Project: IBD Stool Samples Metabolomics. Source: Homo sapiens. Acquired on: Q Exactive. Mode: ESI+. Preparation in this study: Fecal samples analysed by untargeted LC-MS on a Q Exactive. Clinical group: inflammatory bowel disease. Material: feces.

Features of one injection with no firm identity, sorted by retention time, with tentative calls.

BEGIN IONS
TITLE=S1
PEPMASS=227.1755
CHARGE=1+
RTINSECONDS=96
100.1122 999 C6H14N+
227.1755 511 C12H23N2O2+ (precursor)
209.1651 272 C12H21N2O+ (H2O lost)
116.0708 172 C5H10NO2+
86.0966 159 C5H12N+
105.0700 149 C8H9+
183.0656 138
72.0811 98 C4H10N+
83.0857 93 C6H11+
183.1134 90 C9H15N2O2+ (C3H8 lost)
70.0655 82 C4H8N+
165.0551 79
101.1156 75
91.8895 71
163.9410 65
167.0710 65
90.9766 65
84.0444 59 C4H6NO+
109.0652 52 C7H9O+
210.1133 51
167.0804 51
165.0911 48
168.0657 48
149.0961 48 C10H13O+ (C2H10N2O lost)
208.9444 47
81.0702 44 C6H9+
173.0963 44
93.0700 44 C7H9+
END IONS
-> Ion C12H23N2O2+, likely [M+H]+ of C12H22N2O2; structure open. Confidence 0.73.
Possible structures for C12H22N2O2 [M+H]+ (probability): 1,8-diazacyclotetradecane-2,7-dione, O=C1CCCCC(=O)NCCCCCCN1 0.35 | none of these 0.65

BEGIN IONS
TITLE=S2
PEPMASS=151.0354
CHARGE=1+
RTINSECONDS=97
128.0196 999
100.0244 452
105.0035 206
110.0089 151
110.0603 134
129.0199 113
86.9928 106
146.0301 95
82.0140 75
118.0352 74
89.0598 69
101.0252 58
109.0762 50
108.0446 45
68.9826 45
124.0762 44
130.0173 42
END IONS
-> Likely magnesium adduct ion: MgC5H7N2O2+. Confidence 0.79.

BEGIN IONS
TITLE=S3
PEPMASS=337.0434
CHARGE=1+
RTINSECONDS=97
249.0636 999 C13H10N2NaO2+ (C2O4 lost)
293.0534 421 C14H10N2NaO4+ (CO2 lost)
337.0433 133 C15H10N2NaO6+ (precursor)
250.0672 112
319.0325 102 C15H8N2NaO5+ (H2O lost)
294.0569 81
END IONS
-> Ion C15H10N2NaO6+, likely [M+Na]+ of C15H10N2O6; structure open. Another ion of the same compound would help confirm this. Confidence 0.88.

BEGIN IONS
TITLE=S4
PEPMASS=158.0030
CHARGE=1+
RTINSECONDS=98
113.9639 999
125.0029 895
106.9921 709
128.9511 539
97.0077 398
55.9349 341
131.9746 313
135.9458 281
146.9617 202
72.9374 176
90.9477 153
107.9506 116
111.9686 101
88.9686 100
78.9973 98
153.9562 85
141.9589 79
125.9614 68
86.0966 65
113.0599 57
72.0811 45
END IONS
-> Likely inorganic or metal-containing ion. Confidence 0.80.

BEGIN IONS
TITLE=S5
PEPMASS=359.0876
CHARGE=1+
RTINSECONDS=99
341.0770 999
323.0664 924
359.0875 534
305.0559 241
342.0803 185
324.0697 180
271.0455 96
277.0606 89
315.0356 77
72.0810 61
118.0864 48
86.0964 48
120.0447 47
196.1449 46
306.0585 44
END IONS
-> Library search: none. Tentative formulas, best first: C18H16FN2O3S+ (score 0.48, explains 82%). Precursor loses H2O to 341.0770, 2 H2O to 323.0664, 3 H2O to 305.0559. By mass alone: 72.0810 C4H10N+.

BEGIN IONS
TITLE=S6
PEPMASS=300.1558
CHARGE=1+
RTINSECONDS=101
197.1290 999 C10H17N2O2+
86.0966 764 C5H12N+
116.0708 634 C5H10NO2+
129.0661 299 C5H9N2O2+
84.0445 218 C4H6NO+
157.1336 183 C8H17N2O+
70.0655 151 C4H8N+
225.1235 143 C11H17N2O3+ (C2H5NO2 lost)
76.0395 125 C2H6NO2+
185.1290 75 C9H17N2O2+
169.1342 65 C9H17N2O+
282.0440 60
69.0702 60 C5H9+
84.0809 48 C5H10N+
89.0598 48 C4H9O2+
264.0322 46
219.9657 45
193.8911 43
198.1327 43
209.9688 43
109.1014 42 C8H13+
88.0394 42 C3H6NO2+
295.0208 41
211.8849 40
252.7524 40
END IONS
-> Ion C13H22N3O5+, likely [M+H]+ of C13H21N3O5; structure open. Confidence 0.77.

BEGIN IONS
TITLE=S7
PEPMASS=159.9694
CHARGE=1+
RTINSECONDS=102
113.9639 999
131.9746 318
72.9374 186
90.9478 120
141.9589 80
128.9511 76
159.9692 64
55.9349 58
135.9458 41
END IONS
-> Likely inorganic or metal-containing ion. Confidence 0.80.

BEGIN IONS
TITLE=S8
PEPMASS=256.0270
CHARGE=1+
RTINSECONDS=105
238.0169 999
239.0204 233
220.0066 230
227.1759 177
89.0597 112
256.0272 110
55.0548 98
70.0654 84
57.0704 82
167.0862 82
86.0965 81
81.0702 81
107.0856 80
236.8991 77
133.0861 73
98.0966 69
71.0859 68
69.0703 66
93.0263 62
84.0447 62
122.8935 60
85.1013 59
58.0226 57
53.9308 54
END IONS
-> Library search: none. Tentative formulas, best first: C10H10NO5S+ (score 0.19, explains 51%). Precursor loses H2O to 238.0169, 2 H2O to 220.0066. By mass alone: 84.0447 C4H6NO+, 81.0702 C6H9+, 70.0654 C4H8N+, 55.0548 C4H7+.

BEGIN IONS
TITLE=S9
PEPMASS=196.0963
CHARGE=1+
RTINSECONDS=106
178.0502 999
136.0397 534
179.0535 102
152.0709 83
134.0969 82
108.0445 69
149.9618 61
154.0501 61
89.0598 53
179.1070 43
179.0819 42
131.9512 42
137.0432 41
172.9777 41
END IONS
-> Ion formula C10H14NO3+; adduct and structure open. This scan alone may not settle the call.

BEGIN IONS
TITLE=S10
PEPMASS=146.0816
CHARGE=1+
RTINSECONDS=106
100.1122 999
122.0196 408
72.0811 292 C4H10N+ (C2H2O3 lost)
128.0708 254 C6H10NO2+ (H2O lost)
123.9647 233
87.0441 227 C4H7O2+ (C2H5NO lost)
101.0599 225 C5H9O2+ (CH3NO lost)
90.0551 213 C3H8NO2+ (C3H4O lost)
100.0758 186 C5H10NO+ (CH2O2 lost)
84.0809 185 C5H10N+ (CH2O3 lost)
86.0966 183
101.1156 160
84.0445 157 C4H6NO+ (C2H6O2 lost)
128.1073 154
55.0547 143 C4H7+ (C2H5NO3 lost)
146.0814 128 C6H12NO3+ (precursor)
128.0196 126
72.0447 123 C3H6NO+ (C3H6O2 lost)
60.0813 122 C3H10N+ (C3H2O3 lost)
83.0494 105 C5H7O+ (CH5NO2 lost)
118.9677 104
118.0653 103
97.0077 103
111.0442 96 C6H7O2+ (H2O + NH3 lost)
86.0602 92 C4H8NO+ (C2H4O2 lost)
85.0286 89 C4H5O2+ (C2H7NO lost)
57.0341 86 C3H5O+ (C3H7NO2 lost)
88.9528 78
END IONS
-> Ion C6H12NO3+, likely [M+H]+ of C6H11NO3; structure open. Confidence 0.85.

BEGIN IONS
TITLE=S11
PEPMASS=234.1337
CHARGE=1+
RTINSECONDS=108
104.0707 999 C4H10NO2+
234.1335 156 C10H20NO5+ (precursor)
216.1232 120 C10H18NO4+ (H2O lost)
202.1080 114 C9H16NO4+ (CH4O lost)
86.0965 81 C5H12N+
184.0972 80 C9H14NO3+ (CH6O2 lost)
88.0394 72 C3H6NO2+
146.1180 63 C7H16NO2+ (C3H4O3 lost)
72.0448 60 C3H6NO+
130.0503 53 C5H8NO3+
113.9639 46
90.0550 44 C3H8NO2+
124.0761 43 C7H10NO+
198.1132 43 C10H16NO3+ (2 H2O lost)
85.0650 41 C5H9O+
END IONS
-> Tentatively Methyl pantothenate, COC(=O)CCNC(=O)C(O)C(C)(C)CO (C10H19NO5, [M+H]+). Likely class: Carboxylic acids and derivatives. Confidence 0.64.
Possible structures for C10H19NO5 [M+H]+ (probability): Methyl pantothenate, COC(=O)CCNC(=O)C(O)C(C)(C)CO 0.64 | none of these 0.36

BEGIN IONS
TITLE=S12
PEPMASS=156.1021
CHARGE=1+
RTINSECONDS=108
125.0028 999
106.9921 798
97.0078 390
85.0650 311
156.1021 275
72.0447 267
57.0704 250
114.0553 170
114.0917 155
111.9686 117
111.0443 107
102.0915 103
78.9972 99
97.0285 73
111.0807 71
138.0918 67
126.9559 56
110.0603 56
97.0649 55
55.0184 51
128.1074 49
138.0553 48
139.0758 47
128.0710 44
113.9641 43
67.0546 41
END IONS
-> Ion formula C8H14NO2+; adduct and structure open. Much of the strong signal is not assigned to this ion.

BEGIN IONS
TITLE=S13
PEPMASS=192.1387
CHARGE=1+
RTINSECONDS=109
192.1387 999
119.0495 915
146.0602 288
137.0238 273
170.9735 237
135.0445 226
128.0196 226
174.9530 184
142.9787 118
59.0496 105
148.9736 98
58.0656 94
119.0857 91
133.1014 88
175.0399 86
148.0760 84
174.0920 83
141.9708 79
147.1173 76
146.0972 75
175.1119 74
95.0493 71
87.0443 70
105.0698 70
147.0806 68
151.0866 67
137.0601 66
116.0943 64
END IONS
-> Ion C12H18NO+, likely [M+H]+ of C12H17NO; structure open.

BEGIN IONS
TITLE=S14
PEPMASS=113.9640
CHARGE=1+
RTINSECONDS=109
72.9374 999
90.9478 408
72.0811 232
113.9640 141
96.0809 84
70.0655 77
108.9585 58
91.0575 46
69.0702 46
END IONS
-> Likely iron adduct ion: FeC2H4NO+. Confidence 0.97.

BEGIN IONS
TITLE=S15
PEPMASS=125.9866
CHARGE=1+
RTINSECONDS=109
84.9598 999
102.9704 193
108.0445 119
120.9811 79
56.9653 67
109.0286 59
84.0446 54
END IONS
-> Likely calcium adduct ion: CaC3H4NO2+. Confidence 0.65.

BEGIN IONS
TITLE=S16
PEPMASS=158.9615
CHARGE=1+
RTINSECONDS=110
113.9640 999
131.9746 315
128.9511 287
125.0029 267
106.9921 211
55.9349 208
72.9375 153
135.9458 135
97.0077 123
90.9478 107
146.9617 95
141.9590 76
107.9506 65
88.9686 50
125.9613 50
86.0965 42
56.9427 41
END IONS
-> Likely inorganic or metal-containing ion. Confidence 0.80.

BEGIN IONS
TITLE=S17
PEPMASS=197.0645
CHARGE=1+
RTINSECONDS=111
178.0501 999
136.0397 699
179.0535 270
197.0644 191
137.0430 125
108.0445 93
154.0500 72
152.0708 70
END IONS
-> Likely N-Acetyl Mesalazine, CC(=O)Nc1ccc(O)c(C(=O)O)c1 (C9H9NO4, [M+H]+). The selected precursor is its M+1 isotope peak. Confidence 0.71.

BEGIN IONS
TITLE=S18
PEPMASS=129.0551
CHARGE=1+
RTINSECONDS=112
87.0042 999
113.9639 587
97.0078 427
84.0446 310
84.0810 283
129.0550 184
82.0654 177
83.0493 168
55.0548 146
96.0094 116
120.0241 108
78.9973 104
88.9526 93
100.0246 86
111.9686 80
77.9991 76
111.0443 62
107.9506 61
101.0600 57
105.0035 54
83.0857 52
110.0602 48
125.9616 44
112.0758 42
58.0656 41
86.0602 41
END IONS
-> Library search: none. No confident formula. Precursor loses CH2O2 to 83.0493, C2H2O3 to 55.0548. By mass alone: 111.0443 C6H7O2+, 101.0600 C5H9O2+, 84.0446 C4H6NO+, 83.0493 C5H7O+, 55.0548 C4H7+.

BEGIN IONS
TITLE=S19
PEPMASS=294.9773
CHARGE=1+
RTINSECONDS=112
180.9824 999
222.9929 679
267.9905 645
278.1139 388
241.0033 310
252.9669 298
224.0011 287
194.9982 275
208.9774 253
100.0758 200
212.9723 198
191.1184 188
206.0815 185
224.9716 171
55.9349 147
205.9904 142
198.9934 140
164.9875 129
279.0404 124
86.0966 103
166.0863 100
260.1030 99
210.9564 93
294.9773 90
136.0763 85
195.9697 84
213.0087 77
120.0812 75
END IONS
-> Likely iron adduct ion: FeC10H9NO6+. Confidence 0.81.
